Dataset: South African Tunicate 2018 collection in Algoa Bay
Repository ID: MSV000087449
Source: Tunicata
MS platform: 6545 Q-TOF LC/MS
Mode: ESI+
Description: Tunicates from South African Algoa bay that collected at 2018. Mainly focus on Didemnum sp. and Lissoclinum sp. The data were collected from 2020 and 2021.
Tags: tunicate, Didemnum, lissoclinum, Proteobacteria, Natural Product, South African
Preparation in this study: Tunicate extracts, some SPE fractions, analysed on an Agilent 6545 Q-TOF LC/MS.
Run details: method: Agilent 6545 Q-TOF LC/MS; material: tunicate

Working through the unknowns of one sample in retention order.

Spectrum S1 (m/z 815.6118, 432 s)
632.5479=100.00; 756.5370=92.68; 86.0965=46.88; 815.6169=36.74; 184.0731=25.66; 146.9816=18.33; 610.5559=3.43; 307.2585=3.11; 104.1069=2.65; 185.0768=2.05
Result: Neutral losses: C3H9N to 756.5370. Small ions: 86.0965 C5H12N+. No formula scored well. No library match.

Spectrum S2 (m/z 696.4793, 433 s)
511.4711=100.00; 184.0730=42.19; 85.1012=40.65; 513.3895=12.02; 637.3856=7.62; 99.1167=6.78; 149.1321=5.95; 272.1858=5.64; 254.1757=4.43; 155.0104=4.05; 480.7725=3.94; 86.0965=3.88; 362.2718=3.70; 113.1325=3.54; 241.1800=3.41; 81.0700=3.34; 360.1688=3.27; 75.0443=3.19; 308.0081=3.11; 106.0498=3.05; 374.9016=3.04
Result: Small ions: 149.1321 C11H17+, 99.1167 C7H15+, 85.1012 C6H13+. No formula scored well. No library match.

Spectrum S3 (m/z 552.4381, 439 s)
104.1069=100.00 "C5H14NO+"; 552.4378=21.91 "C29H63NO6P+ precursor"; 184.0731=14.50; 86.0964=10.26 "C5H12N+"; 124.9996=5.77 "C2H6O4P+"
Result: A weak lead: LPC O-21:0, C29H62NO6P, [M+H]+. Estimated probability 0.69.

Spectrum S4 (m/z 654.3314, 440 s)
581.2421=100.00 "C29H43O8P2+"; 637.3045=79.59 "C33H51O8P2+"; 525.1794=43.38 "C25H35O8P2+"; 337.0232=40.45 "C11H15O8P2+"; 393.0856=22.84 "C15H23O8P2+"; 469.1168=12.45 "C21H27O8P2+"; 147.1166=10.32 "C11H15+"; 83.0492=6.28 "C5H7O+"; 239.0466=5.59 "C11H12O4P+"; 413.0546=2.86; 295.1088=2.14
Result: [M+NH4]+ of C33H50O8P2; best candidate, uncertain: CC(C)(C)c1ccc(OP2(=O)OCC3(CO2)COP(=O)(Oc2ccc(C(C)(C)C)cc2C(C)(C)C)OC3)c(C(C)(C)C)c1. Class: Organic phosphoric acids and derivatives. Estimated probability 0.66.
Candidates for C33H50O8P2 [M+NH4]+, with the chance of each: 66% CC(C)(C)c1ccc(OP2(=O)OCC3(CO2)COP(=O)(Oc2ccc(C(C)(C)C)cc2C(C)(C)C)OC3)c(C(C)(C)C)c1; 34% other

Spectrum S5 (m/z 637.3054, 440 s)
581.2422=100.00 "C29H43O8P2+"; 525.1794=52.34 "C25H35O8P2+"; 337.0234=52.20 "C11H15O8P2+"; 637.3046=32.71 "C33H51O8P2+ precursor"; 393.0871=23.77 "C15H23O8P2+"; 184.0729=18.88; 147.1165=18.05 "C11H15+"; 469.1183=14.03 "C21H27O8P2+"; 83.0491=13.90 "C5H7O+"; 239.0469=7.94 "C11H12O4P+"; 425.3148=3.03; 413.0576=2.73; 226.9403=2.57; 117.0907=2.54; 175.0157=2.47; 104.0042=2.28; 81.1148=2.11
Result: [M+H]+ of C33H50O8P2; best candidate, uncertain: CC(C)(C)c1ccc(OP2(=O)OCC3(CO2)COP(=O)(Oc2ccc(C(C)(C)C)cc2C(C)(C)C)OC3)c(C(C)(C)C)c1. Class: Organic phosphoric acids and derivatives. Estimated probability 0.64.
Candidates for C33H50O8P2 [M+H]+, with the chance of each: 64% CC(C)(C)c1ccc(OP2(=O)OCC3(CO2)COP(=O)(Oc2ccc(C(C)(C)C)cc2C(C)(C)C)OC3)c(C(C)(C)C)c1; 36% other

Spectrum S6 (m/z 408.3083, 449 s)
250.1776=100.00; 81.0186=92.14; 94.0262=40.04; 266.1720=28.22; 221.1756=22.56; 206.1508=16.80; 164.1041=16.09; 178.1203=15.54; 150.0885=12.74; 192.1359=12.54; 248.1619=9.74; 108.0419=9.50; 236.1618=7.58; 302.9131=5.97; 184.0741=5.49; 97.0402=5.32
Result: Small ions: 97.0402 C4H5N2O+. Tentative formulas, best first: C22H43NNaO4+ (90% of fragment height). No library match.

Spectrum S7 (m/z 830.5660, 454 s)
184.0730=100.00; 647.5010=69.19; 146.9816=64.75 "C2H5NaO4P+"; 86.0964=52.20 "C5H12N+"; 771.4942=33.62 "C43H73NaO8P+"; 830.5636=28.15 "C46H82NNaO8P+ precursor"; 341.3056=6.71 "C21H41O3+"; 95.0855=6.01 "C7H11+"; 625.5170=4.68; 124.9998=4.52; 81.0699=4.27 "C6H9+"; 91.0543=3.92; 109.1010=3.38; 93.0697=3.31; 117.0699=2.97; 79.0543=2.70; 487.2181=2.57; 85.1011=2.50; 104.1068=2.33; 97.1012=2.09; 119.0848=2.03
Result: Tentative composition C46H82NNaO8P+. This scan alone may not settle the call. Estimated probability 0.87.

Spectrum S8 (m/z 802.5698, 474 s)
184.0732=100.00; 743.4983=49.00 "C42H73NaO7P+"; 86.0964=38.79 "C5H12N+"; 146.9816=36.01 "C2H5NaO4P+"; 802.5666=26.95 "C45H82NNaO7P+ precursor"; 619.5089=22.84 "C42H67O3+"; 85.1012=11.40 "C6H13+"; 124.9996=5.26; 597.5237=3.85; 341.2377=2.59; 342.2410=2.13
Result: Tentative composition C45H82NNaO7P+. Estimated probability 0.80.

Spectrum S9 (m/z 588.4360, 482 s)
529.3621=100.00 "C27H55NaO6P+"; 104.1069=95.07 "C5H14NO+"; 588.4352=39.09 "C30H64NNaO6P+ precursor"; 86.0964=18.60 "C5H12N+"; 146.9817=7.05 "C2H5NaO4P+"
Result: Likely the lipid LPC O-22:0 (C30H64NO6P, [M+Na]+). Estimated probability 0.81.

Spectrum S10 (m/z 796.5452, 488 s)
184.0731=100.00; 185.0767=13.11; 86.0964=12.77 "C5H12N+"; 124.9997=6.28 "C2H6O4P+"; 779.5393=3.00
Result: Likely formula C44H78NO9P ([M+H]+, ion C44H79NO9P+). Estimated probability 0.79.

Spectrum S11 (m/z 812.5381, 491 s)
184.0731=100.00; 86.0965=14.60 "C5H12N+"; 629.4735=13.83 "C32H70O9P+"; 753.4648=7.15; 124.9996=5.26 "C2H6O4P+"; 812.5414=2.05 "C44H79NO10P+ precursor"
Result: Likely formula C44H78NO10P ([M+H]+, ion C44H79NO10P+). Class: Glycerophospholipids. Estimated probability 0.71.

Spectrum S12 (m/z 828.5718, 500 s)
184.0732=100.00; 86.0964=25.59 "C5H12N+"; 645.4830=21.44 "C36H70O7P+"; 769.5084=20.52; 146.9816=13.22; 828.5827=10.76 "C45H83NO10P+ precursor"; 83.0856=5.12 "C6H11+"; 124.9995=4.49 "C2H6O4P+"; 97.1013=2.83; 185.0768=2.37; 81.0700=2.30; 98.0964=2.09
Result: Tentative composition C45H83NO10P+. This ion alone may not settle the call. Estimated probability 0.54.

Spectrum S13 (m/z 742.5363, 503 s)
184.0731=100.00; 146.9816=76.07; 311.2938=64.50 "C20H39O2+"; 86.0964=34.67 "C5H12N+"; 742.5328=25.85 "C41H77NO8P+ precursor"; 683.4503=20.18; 559.4598=17.09 "C35H61NO4+•"; 537.4868=12.45 "C34H65O4+"; 89.0597=7.20; 95.0853=6.93 "C7H11+"; 168.0777=6.30 "C5H15NO3P+"; 133.0853=4.71; 124.9993=4.41 "C2H6O4P+"; 185.0764=4.14; 109.1013=3.73; 85.1012=3.71; 81.0698=3.05; 87.0999=2.13
Result: Likely formula C41H76NO8P ([M+H]+, ion C41H77NO8P+). Estimated probability 0.72.

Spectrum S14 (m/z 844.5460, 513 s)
184.0731=100.00; 661.4789=68.51; 86.0964=36.47 "C5H12N+"; 785.4729=28.81 "C43H71NaO9P+"; 146.9818=21.84 "C2H5NaO4P+"; 844.5489=16.86 "C46H80NNaO9P+ precursor"; 124.9998=6.47; 104.1067=2.55; 95.0854=2.37
Result: Tentative composition C46H80NNaO9P+. Estimated probability 0.64.

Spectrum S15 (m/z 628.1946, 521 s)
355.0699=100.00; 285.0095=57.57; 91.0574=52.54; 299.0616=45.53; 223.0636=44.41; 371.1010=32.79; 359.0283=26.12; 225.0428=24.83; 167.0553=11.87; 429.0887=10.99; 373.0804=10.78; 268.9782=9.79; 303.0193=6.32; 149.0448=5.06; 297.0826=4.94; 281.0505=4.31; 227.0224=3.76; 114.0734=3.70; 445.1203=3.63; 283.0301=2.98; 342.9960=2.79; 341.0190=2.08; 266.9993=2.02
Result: Reads as siloxane background ion. Estimated probability 0.95.

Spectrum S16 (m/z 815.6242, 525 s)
632.5587=100.00; 756.5506=59.67 "C40H80NNaO8P+"; 184.0734=48.75; 815.6238=40.09 "C43H89N2NaO8P+ precursor"; 86.0966=37.99 "C5H12N+"; 146.9819=13.57 "C2H5NaO4P+"; 185.0770=7.65; 104.1070=4.99 "C5H14NO+"; 279.2297=4.53 "C16H32NaO2+"; 125.0001=3.49; 307.2599=2.30
Result: Likely formula C43H89N2O8P ([M+Na]+, ion C43H89N2NaO8P+). This scan alone may not settle the call. Estimated probability 0.71.

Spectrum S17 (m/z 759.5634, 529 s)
576.4960=100.00; 700.4886=75.10 "C36H72NNaO8P+"; 184.0732=74.27; 759.5623=50.83 "C39H81N2NaO8P+ precursor"; 86.0964=34.47 "C5H12N+"; 185.0766=9.78; 146.9819=8.36 "C2H5NaO4P+"; 307.2606=4.80 "C18H36NaO2+"; 124.9997=4.77; 104.1067=3.52
Result: A weak lead: SM 34:0;O4, C39H81N2O8P, [M+Na]+. Estimated probability 0.66.

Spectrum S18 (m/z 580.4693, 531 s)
104.1070=100.00 "C5H14NO+"; 580.4698=26.83 "C31H67NO6P+ precursor"; 184.0733=19.73; 86.0965=11.99 "C5H12N+"; 124.9997=6.62 "C2H6O4P+"
Result: Likely formula C31H66NO6P ([M+H]+, ion C31H67NO6P+). Class: Glycerophospholipids. Estimated probability 0.98.

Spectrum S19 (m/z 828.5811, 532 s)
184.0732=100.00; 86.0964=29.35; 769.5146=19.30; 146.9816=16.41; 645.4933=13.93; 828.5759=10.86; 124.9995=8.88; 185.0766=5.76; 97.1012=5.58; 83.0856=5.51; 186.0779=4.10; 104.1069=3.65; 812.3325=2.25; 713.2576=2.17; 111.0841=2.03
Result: Small ions: 97.1012 C7H13+, 86.0964 C5H12N+, 83.0856 C6H11+. No formula scored well. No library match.
